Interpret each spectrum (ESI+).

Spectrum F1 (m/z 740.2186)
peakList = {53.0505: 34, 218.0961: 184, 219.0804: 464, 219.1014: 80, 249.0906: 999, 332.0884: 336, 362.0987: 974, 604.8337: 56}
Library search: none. Ranked ion formulas (unconfirmed): C36H38NO16+, score 0.24. Observed at 282 s.

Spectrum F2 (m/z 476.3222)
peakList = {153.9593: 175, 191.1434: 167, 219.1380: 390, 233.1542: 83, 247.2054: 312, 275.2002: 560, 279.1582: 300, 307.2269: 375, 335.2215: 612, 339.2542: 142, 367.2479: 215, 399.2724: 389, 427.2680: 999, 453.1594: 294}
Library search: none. No confident formula. Observed at 308 s.

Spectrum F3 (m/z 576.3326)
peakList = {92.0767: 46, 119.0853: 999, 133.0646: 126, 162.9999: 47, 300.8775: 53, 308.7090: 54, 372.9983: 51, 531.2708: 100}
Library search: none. Ranked ion formulas (unconfirmed): C35H46NO6+, score 0.22; C28H51NO9P+, score 0.10. Small ions: 119.0853 C9H11+. Observed at 350 s.

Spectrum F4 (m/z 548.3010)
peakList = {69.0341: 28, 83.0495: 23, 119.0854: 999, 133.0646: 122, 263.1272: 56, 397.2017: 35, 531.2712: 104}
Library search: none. Ranked ion formulas (unconfirmed): C33H42NO6+, score 0.52; C26H47NO9P+, score 0.22. Assuming C33H42NO6+: fragment formulas: 531.2712 C33H39O6+, 263.1272 C15H19O4+, 133.0646 C9H9O+, 119.0854 C9H11+. Observed at 353 s.

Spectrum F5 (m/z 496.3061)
peakList = {89.0600: 723, 106.1325: 47, 127.0906: 56, 131.0852: (64, "C10H11+"), 133.0858: 318, 173.1324: (999, "C13H17+"), 177.1121: 89, 185.1326: (119, "C14H17+"), 194.0598: (51, "C13H8NO+"), 222.7414: 50, 255.2104: (268, "C19H27+"), 283.1747: 622, 391.2420: 47}
Best ion formula, uncertain: C30H42NO5+. (p = 0.61). Observed at 356 s.

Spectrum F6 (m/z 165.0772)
peakList = {81.0451: (98, "C4H5N2+"), 83.0244: (999, "C3H3N2O+"), 83.0608: (325, "C4H7N2+"), 97.0761: (87, "C5H9N2+"), 107.0604: (112, "C6H7N2+"), 111.0914: 63, 122.0712: (177, "C6H8N3+"), 123.0792: (138, "C6H9N3+•"), 124.0505: (173, "C5H6N3O+"), 124.0868: 646, 125.0946: 70, 138.1023: 68, 148.0869: 242, 165.0772: (100, "C7H9N4O+ precursor")}
Best ion formula, uncertain: C7H9N4O+. (p = 0.79). Observed at 450 s.

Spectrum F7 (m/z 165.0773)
peakList = {81.0452: (53, "C4H5N2+"), 83.0244: (999, "C3H3N2O+"), 83.0608: (284, "C4H7N2+"), 97.0764: (62, "C5H9N2+"), 107.0605: (107, "C6H7N2+"), 111.0914: 69, 122.0712: (128, "C6H8N3+"), 123.0791: (108, "C6H9N3+•"), 123.0914: 48, 124.0506: (177, "C5H6N3O+"), 124.0869: 563, 125.0946: 65, 148.0867: 203, 165.0771: (70, "C7H9N4O+ precursor")}
Best ion formula, uncertain: C7H9N4O+. (p = 0.79). Observed at 497 s.

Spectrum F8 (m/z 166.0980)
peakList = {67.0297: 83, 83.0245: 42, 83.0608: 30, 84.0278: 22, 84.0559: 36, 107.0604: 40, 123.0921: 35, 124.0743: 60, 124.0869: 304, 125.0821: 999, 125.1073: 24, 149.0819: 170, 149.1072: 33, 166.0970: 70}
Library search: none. No confident formula. Losses from the precursor: C2H2O to 124.0869. Small ions: 67.0297 C3H3N2+. Observed at 498 s.

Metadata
Instrument: LTQ Orbitrap
Preparation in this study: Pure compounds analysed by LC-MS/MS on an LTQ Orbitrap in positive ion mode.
Study design: A set of pure natural compounds isolated from various plant species by a company, run as standards for MS/MS spectral library building. No experimental comparison is designed.
Material: pure plant-isolated natural compound
Run type: standard
Method: LTQ Orbitrap, positive mode
Project: MSMS-Chooser-[PF078-Stds-01]
Accession: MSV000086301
